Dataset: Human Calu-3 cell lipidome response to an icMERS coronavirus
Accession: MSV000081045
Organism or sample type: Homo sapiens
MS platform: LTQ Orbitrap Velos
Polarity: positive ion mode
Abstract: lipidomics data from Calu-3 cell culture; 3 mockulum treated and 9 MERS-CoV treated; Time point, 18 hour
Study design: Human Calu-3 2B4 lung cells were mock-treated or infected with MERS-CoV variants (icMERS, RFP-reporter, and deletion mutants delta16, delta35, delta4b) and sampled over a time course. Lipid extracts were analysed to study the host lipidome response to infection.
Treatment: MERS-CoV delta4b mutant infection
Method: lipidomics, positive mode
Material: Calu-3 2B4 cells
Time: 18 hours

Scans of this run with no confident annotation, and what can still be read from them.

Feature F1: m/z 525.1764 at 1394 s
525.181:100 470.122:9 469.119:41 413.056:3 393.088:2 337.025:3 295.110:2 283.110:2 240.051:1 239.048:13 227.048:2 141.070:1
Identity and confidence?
Best ion formula, uncertain: C29H25F4N2O3+. This scan alone may not settle the call.

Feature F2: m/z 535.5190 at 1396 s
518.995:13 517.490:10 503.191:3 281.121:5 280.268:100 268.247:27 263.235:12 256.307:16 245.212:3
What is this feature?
Best ion formula, uncertain: C34H67N2O2+. This ion alone may not settle the call. Some main peaks are unassigned, so the spectrum may be mixed.

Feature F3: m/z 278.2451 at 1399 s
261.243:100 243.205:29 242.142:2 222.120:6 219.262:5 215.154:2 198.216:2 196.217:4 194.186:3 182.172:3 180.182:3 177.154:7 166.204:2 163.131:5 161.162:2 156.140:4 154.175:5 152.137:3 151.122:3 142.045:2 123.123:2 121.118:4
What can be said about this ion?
Best ion formula, uncertain: C16H33NNaO+. This ion alone may not settle the call.

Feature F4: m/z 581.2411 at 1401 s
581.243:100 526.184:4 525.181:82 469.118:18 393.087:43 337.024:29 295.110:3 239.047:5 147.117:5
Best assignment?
Mass differences fit C4H8 to 525.181. Low-mass fragments fit 147.117 C11H15+. No formula scored well. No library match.

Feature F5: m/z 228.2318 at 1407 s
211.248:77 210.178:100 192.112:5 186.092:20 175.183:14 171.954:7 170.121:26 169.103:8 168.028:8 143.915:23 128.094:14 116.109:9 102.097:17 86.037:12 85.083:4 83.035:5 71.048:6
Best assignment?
Best ion formula, uncertain: C14H30NO+. This scan alone may not settle the call. Some main peaks are unassigned, so the spectrum may be mixed.

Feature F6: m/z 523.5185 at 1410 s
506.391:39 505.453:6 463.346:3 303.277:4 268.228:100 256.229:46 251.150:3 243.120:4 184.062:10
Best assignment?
Best ion formula, uncertain: C33H67N2O2+. This scan alone may not settle the call.

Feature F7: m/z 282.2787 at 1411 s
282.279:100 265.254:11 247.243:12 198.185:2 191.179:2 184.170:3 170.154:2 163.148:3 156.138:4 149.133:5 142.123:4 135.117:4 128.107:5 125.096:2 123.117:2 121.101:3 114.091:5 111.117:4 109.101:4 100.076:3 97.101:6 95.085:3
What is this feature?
Ion C18H36NO+, likely [M+H]+ of C18H35NO; structure open.
Annotated peaks: m/z 95.085 C7H11+ (C11H25NO lost); m/z 97.101 C7H13+ (C11H23NO lost); m/z 100.076 C5H10NO+ (C13H26 lost); m/z 109.101 C8H13+ (C10H23NO lost); m/z 111.117 C8H15+ (C10H21NO lost); m/z 114.091 C6H12NO+ (C12H24 lost); m/z 121.101 C9H13+ (C9H23NO lost); m/z 123.117 C9H15+ (C9H21NO lost); m/z 125.096 C8H13O+ (C10H23N lost); m/z 128.107 C7H14NO+ (C11H22 lost); m/z 135.117 C10H15+ (C8H21NO lost); m/z 142.123 C8H16NO+ (C10H20 lost); m/z 149.133 C11H17+ (C7H19NO lost); m/z 156.138 C9H18NO+ (C9H18 lost); m/z 170.154 C10H20NO+ (C8H16 lost); m/z 184.170 C11H22NO+ (C7H14 lost); m/z 198.185 C12H24NO+ (C6H12 lost); m/z 282.279 C18H36NO+ (precursor)

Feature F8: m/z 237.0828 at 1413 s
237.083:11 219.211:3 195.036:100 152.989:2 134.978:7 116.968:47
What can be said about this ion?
Reads as calcium adduct ion (CaC8H21O3S+).

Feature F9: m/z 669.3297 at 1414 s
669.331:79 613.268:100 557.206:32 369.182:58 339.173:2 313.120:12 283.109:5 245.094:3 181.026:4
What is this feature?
Mass differences fit C4H8 to 613.268. Candidate ion formulas, none certain: C34H55O9P2+ 0.19. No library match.

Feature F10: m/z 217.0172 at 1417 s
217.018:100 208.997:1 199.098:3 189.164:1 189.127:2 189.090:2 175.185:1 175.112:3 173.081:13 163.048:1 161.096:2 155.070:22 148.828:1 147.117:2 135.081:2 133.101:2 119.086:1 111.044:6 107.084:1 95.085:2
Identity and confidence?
Low-mass fragments fit 111.044 C6H7O2+. No formula scored well. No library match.

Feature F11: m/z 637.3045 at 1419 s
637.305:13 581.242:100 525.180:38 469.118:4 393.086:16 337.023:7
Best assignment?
Mass differences fit C4H8 to 581.242. Candidate ion formulas, none certain: C29H49O15+ 0.74. If right, neutral C29H48O15, [M+H]+. Under C29H49O15+: main product ions: 581.242 C25H41O15+, 525.180 C21H33O15+, 469.118 C17H25O15+, 393.086 C11H21O15+, 337.023 C7H13O15+. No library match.

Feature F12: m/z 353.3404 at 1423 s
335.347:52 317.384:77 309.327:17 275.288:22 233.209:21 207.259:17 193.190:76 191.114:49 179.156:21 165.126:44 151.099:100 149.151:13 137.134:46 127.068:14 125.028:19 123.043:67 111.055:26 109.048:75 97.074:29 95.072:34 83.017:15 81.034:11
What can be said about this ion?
Composition C23H45O2+; not identified further. This scan alone may not settle the call. Some main peaks are unassigned, so the spectrum may be mixed.

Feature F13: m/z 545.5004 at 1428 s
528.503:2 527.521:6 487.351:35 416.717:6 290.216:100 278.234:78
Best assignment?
Best ion formula, uncertain: C33H66N2NaO2+. This ion alone may not settle the call. Some main peaks are unassigned, so the spectrum may be mixed.

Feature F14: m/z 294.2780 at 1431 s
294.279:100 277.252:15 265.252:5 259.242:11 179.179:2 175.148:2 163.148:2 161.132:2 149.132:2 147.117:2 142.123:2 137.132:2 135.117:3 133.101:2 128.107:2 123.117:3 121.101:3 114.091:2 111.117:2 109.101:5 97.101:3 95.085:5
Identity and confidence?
Probably FA 19:2 amide, C19H35NO, as [M+H]+.
Annotated peaks: m/z 95.085 C7H11+ (C12H25NO lost); m/z 97.101 C7H13+ (C12H23NO lost); m/z 109.101 C8H13+ (C11H23NO lost); m/z 111.117 C8H15+ (C11H21NO lost); m/z 114.091 C6H12NO+ (C13H24 lost); m/z 121.101 C9H13+ (C10H23NO lost); m/z 123.117 C9H15+ (C10H21NO lost); m/z 128.107 C7H14NO+ (C12H22 lost); m/z 133.101 C10H13+ (C9H23NO lost); m/z 135.117 C10H15+ (C9H21NO lost); m/z 137.132 C10H17+ (C9H19NO lost); m/z 142.123 C8H16NO+ (C11H20 lost); m/z 147.117 C11H15+ (C8H21NO lost); m/z 149.132 C11H17+ (C8H19NO lost); m/z 161.132 C12H17+ (C7H19NO lost); m/z 163.148 C12H19+ (C7H17NO lost); m/z 179.179 C13H23+ (C6H13NO lost); m/z 259.242 C19H31+ (H2O + NH3 lost); m/z 265.252 C18H33O+ (CH3N lost); m/z 277.252 C19H33O+ (NH3 lost); m/z 294.279 C19H36NO+ (precursor)

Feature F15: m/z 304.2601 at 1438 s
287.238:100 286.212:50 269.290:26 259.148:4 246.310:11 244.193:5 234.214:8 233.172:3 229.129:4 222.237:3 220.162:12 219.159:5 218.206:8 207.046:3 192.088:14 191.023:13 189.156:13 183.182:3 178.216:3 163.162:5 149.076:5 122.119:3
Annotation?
Composition C18H35NNaO+; not identified further. This ion alone may not settle the call. Some main peaks are unassigned, so the spectrum may be mixed.
